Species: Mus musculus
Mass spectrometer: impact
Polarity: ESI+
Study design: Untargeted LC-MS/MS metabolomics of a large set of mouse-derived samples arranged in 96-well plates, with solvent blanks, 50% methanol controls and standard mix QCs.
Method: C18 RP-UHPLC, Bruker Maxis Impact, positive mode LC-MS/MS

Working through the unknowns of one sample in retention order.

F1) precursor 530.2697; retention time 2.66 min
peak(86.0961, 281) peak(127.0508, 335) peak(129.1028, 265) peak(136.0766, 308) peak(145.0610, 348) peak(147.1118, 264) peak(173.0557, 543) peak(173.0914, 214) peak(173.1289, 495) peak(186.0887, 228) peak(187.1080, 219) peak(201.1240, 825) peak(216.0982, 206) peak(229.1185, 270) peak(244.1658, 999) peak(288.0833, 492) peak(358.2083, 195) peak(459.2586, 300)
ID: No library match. Formula: undetermined. Low-mass fragments fit 173.0914 C7H13N2O3+, 86.0961 C5H12N+.

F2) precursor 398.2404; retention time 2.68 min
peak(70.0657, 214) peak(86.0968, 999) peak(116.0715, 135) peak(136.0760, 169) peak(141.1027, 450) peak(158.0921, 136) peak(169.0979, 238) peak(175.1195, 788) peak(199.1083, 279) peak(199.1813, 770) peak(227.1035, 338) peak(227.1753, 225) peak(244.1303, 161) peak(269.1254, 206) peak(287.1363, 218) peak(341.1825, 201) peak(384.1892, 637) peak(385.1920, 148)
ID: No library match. Formula: undetermined. Low-mass fragments fit 158.0921 C6H12N3O2+, 141.1027 C7H13N2O+, 116.0715 C5H10NO2+, 86.0968 C5H12N+, 70.0657 C4H8N+.

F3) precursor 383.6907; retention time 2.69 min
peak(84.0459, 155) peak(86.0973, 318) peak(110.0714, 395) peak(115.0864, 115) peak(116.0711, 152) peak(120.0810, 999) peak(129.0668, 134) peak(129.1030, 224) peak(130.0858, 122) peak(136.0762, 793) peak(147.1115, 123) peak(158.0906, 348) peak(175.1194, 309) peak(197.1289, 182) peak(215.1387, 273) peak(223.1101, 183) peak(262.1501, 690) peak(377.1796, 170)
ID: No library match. Formula: undetermined. Low-mass fragments fit 116.0711 C5H10NO2+, 115.0864 C5H11N2O+, 86.0973 C5H12N+.

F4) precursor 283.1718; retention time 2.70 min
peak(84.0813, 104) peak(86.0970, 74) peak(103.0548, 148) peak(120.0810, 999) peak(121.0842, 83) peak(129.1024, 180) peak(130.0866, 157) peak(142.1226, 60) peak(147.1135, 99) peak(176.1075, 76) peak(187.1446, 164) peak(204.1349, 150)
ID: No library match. Formula: undetermined. Low-mass fragments fit 103.0548 C8H7+.

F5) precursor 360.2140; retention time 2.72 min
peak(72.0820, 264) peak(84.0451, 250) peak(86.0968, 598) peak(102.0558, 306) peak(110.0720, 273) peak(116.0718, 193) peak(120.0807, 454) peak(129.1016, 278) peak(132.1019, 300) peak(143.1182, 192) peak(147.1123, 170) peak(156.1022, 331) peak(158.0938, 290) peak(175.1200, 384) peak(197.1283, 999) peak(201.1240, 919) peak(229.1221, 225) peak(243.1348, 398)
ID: Ion C16H30N3O6+, likely [M+H]+ of C16H29N3O6; structure open.
Peaks: m/z 84.0451 C4H6NO+; m/z 86.0968 C5H12N+; m/z 102.0558 C4H8NO2+; m/z 110.0720 C5H8N3+; m/z 132.1019 C6H14NO2+; m/z 143.1182 C7H15N2O+; m/z 156.1022 C8H14NO2+; m/z 197.1283 C10H17N2O2+ (loss of C6H13NO4); m/z 201.1240 C9H17N2O3+ (loss of C7H13NO3); m/z 229.1221 C15H17O2+ (loss of CH13N3O4); m/z 243.1348 C11H19N2O4+ (loss of C5H11NO2)

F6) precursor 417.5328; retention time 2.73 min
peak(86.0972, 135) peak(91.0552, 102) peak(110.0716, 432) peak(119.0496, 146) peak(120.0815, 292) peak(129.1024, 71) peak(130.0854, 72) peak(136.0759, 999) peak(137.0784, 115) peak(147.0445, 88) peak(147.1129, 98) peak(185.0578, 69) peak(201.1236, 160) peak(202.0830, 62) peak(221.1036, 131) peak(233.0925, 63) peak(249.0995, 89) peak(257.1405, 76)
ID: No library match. Formula: undetermined. Low-mass fragments fit 91.0552 C7H7+, 86.0972 C5H12N+.

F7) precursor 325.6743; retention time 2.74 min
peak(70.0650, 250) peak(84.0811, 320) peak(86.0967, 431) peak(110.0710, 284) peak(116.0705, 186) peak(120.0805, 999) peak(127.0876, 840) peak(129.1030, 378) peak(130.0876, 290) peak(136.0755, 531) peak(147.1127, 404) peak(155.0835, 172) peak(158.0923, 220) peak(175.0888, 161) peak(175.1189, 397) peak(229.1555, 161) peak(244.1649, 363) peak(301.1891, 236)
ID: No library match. Formula: undetermined. Low-mass fragments fit 116.0705 C5H10NO2+, 110.0710 C5H8N3+, 86.0967 C5H12N+, 84.0811 C5H10N+, 70.0650 C4H8N+.

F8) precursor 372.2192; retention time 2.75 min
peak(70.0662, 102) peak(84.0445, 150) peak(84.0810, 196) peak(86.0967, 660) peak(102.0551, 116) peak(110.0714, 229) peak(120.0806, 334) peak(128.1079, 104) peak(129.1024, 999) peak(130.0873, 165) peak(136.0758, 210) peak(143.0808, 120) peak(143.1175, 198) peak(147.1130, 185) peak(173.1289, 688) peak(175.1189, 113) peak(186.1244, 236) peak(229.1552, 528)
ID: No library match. Formula: undetermined. Low-mass fragments fit 143.0808 C6H11N2O2+, 130.0873 C6H12NO2+, 128.1079 C7H14NO+, 102.0551 C4H8NO2+, 86.0967 C5H12N+, 84.0810 C5H10N+, 84.0445 C4H6NO+, 70.0662 C4H8N+.

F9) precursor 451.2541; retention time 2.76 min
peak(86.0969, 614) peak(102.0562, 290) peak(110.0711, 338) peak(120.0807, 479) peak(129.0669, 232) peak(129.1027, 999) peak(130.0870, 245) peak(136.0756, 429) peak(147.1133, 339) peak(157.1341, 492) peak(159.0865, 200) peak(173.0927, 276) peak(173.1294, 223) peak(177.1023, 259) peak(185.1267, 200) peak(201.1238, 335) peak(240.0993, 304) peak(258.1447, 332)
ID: Ion C22H35N4O6+, likely [M+H]+ of C22H34N4O6; structure open. A better scan would help confirm this.
Peaks: m/z 86.0969 C5H12N+; m/z 110.0711 C5H8N3+; m/z 130.0870 C6H12NO2+; m/z 157.1341 C8H17N2O+; m/z 173.0927 C7H13N2O3+; m/z 173.1294 C8H17N2O2+; m/z 177.1023 C10H13N2O+; m/z 201.1238 C9H17N2O3+; m/z 258.1447 C11H20N3O4+ (loss of C11H15NO2)

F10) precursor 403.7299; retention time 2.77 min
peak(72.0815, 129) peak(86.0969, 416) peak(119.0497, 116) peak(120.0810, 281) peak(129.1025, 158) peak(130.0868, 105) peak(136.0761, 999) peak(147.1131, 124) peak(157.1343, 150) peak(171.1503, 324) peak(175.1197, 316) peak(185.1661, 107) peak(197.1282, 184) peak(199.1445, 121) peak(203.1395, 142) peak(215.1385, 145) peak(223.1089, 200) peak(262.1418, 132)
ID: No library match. Formula: undetermined. Low-mass fragments fit 171.1503 C9H19N2O+, 157.1343 C8H17N2O+, 130.0868 C6H12NO2+, 86.0969 C5H12N+, 72.0815 C4H10N+.

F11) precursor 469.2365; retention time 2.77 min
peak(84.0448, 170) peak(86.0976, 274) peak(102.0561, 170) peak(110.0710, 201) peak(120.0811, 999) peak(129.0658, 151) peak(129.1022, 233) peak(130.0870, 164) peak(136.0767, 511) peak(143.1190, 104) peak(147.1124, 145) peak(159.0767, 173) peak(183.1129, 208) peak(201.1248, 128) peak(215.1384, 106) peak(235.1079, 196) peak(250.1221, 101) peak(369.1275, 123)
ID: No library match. Formula: undetermined. Low-mass fragments fit 130.0870 C6H12NO2+, 129.0658 C5H9N2O2+, 110.0710 C5H8N3+, 84.0448 C4H6NO+.

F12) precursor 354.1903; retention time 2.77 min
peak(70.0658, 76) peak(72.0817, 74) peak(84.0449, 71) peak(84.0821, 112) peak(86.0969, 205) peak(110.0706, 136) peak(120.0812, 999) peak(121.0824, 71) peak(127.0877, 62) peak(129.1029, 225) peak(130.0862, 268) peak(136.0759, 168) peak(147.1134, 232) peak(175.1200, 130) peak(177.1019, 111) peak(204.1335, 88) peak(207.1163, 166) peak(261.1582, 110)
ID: Best ion formula, uncertain: C18H28NO6+. Another ion of the same compound would help confirm this.
Peaks: m/z 70.0658 C4H8N+; m/z 72.0817 C4H10N+; m/z 84.0449 C4H6NO+; m/z 86.0969 C5H12N+; m/z 130.0862 C6H12NO2+; m/z 207.1163 C16H15+ (loss of C2H13NO6)

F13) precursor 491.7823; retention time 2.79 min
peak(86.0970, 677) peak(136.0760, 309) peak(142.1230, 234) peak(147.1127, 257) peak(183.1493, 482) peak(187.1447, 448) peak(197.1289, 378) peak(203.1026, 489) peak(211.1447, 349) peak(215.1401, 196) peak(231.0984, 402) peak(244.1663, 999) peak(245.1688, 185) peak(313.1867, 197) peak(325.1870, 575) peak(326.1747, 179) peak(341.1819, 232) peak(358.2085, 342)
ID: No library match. Formula: undetermined. Low-mass fragments fit 142.1230 C8H16NO+, 86.0970 C5H12N+.

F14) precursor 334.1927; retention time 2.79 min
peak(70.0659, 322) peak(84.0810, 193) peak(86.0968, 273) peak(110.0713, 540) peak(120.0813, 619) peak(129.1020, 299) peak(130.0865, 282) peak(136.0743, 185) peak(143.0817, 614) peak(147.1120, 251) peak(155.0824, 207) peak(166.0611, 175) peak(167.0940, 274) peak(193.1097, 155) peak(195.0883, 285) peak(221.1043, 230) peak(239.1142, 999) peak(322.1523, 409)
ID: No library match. Formula: undetermined. Low-mass fragments fit 130.0865 C6H12NO2+, 86.0968 C5H12N+, 84.0810 C5H10N+, 70.0659 C4H8N+.

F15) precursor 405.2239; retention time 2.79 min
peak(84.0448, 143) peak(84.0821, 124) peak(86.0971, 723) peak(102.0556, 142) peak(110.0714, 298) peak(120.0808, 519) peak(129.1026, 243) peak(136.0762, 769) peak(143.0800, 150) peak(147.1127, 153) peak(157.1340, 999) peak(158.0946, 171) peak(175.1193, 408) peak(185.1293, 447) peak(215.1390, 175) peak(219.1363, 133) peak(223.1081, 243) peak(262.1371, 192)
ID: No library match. Formula: undetermined. Low-mass fragments fit 157.1340 C8H17N2O+, 102.0556 C4H8NO2+, 86.0971 C5H12N+, 84.0448 C4H6NO+.

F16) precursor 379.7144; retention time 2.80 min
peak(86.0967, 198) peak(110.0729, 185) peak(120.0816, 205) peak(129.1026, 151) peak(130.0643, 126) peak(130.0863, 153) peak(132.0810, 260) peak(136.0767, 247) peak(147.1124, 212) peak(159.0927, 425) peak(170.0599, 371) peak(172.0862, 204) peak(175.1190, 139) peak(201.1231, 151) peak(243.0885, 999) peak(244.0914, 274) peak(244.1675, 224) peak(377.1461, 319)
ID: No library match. Formula: undetermined. Low-mass fragments fit 172.0862 C10H10N3+, 132.0810 C9H10N+, 86.0967 C5H12N+.

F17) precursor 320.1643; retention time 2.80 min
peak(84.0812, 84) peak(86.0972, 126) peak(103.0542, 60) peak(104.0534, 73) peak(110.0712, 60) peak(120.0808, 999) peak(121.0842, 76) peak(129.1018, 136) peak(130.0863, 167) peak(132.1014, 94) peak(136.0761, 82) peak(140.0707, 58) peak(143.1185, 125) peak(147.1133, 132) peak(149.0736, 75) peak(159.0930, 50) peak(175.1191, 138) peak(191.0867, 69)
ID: Ion C13H26N3O4S+, likely [M+H]+ of C13H25N3O4S; structure open. A better scan would help confirm this.
Peaks: m/z 84.0812 C5H10N+; m/z 86.0972 C5H12N+; m/z 103.0542 C8H7+; m/z 104.0534 C4H10NS+; m/z 110.0712 C5H8N3+; m/z 130.0863 C6H12NO2+ (loss of C7H14N2O2S); m/z 132.1014 C6H14NO2+ (loss of C7H12N2O2S); m/z 140.0707 C7H10NO2+ (loss of C6H16N2O2S); m/z 143.1185 C7H15N2O+ (loss of C6H11NO3S); m/z 149.0736 C5H13N2OS+ (loss of C8H13NO3)

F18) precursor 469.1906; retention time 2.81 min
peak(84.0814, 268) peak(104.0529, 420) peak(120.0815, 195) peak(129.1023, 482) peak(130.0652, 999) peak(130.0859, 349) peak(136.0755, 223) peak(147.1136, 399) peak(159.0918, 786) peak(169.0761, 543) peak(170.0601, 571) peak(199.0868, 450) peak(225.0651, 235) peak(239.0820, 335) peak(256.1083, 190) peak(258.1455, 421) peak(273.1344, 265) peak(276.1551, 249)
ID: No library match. Tentative formulas, best first: C24H29N4O4S+, score 0.08. Low-mass fragments fit 159.0918 C10H11N2+, 130.0652 C9H8N+, 84.0814 C5H10N+.

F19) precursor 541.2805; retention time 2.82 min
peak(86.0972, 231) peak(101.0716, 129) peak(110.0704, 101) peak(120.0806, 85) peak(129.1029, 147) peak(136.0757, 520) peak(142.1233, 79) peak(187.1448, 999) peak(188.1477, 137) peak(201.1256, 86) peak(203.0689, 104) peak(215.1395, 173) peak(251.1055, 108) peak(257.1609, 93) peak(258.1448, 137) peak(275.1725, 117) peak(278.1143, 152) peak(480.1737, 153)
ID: Best ion formula, uncertain: C24H41N6O6S+. Another ion of the same compound would help confirm this.
Peaks: m/z 86.0972 C5H12N+; m/z 101.0716 C4H9N2O+; m/z 110.0704 C5H8N3+; m/z 142.1233 C8H16NO+; m/z 187.1448 C9H19N2O2+; m/z 215.1395 C10H19N2O3+; m/z 257.1609 C11H21N4O3+; m/z 258.1448 C11H20N3O4+; m/z 275.1725 C11H23N4O4+; m/z 278.1143 C13H16N3O4+

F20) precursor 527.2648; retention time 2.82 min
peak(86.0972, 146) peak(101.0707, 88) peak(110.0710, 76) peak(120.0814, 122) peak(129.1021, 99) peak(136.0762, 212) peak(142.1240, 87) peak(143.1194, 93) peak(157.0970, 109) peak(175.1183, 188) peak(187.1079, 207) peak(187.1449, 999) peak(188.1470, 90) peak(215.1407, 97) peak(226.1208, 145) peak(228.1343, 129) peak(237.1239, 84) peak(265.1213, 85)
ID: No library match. Formula: undetermined. Low-mass fragments fit 110.0710 C5H8N3+, 101.0707 C4H9N2O+, 86.0972 C5H12N+.

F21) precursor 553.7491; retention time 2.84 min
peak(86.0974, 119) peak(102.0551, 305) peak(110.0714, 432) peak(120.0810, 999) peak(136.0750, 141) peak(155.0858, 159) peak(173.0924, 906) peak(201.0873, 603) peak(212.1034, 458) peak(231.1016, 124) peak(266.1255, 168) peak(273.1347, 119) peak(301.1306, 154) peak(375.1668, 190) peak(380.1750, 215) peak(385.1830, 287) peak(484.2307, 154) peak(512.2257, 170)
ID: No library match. Formula: undetermined. Low-mass fragments fit 155.0858 C12H11+, 102.0551 C4H8NO2+, 86.0974 C5H12N+.

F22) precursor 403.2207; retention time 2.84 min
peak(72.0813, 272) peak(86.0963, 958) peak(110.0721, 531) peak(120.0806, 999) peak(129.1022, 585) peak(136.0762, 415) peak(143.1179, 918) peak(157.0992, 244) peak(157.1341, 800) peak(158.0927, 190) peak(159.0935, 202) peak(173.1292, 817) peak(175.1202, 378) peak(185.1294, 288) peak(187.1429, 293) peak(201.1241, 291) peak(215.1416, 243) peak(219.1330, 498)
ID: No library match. Formula: undetermined. Low-mass fragments fit 157.1341 C8H17N2O+, 86.0963 C5H12N+, 72.0813 C4H10N+.

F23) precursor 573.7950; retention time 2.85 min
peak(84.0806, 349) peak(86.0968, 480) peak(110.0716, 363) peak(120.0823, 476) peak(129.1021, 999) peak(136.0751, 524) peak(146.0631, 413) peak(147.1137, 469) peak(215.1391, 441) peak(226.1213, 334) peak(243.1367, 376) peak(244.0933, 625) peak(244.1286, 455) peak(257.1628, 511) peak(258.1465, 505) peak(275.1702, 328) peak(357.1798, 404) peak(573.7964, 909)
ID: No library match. Formula: undetermined. Low-mass fragments fit 86.0968 C5H12N+, 84.0806 C5H10N+.

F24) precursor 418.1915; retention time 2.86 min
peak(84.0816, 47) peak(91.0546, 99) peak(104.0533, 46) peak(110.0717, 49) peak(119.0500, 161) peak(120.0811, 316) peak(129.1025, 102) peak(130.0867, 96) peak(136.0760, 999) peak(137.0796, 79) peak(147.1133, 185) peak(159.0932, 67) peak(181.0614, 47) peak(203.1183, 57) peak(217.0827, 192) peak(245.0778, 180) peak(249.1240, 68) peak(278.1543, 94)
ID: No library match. Formula: undetermined. Low-mass fragments fit 130.0867 C6H12NO2+, 91.0546 C7H7+.

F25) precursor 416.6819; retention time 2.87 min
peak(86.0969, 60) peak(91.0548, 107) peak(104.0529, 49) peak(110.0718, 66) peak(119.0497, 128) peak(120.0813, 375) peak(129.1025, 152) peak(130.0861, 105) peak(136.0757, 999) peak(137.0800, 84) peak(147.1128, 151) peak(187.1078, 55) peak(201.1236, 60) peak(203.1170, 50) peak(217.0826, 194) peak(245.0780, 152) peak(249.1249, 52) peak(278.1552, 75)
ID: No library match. Formula: undetermined. Low-mass fragments fit 91.0548 C7H7+, 86.0969 C5H12N+.
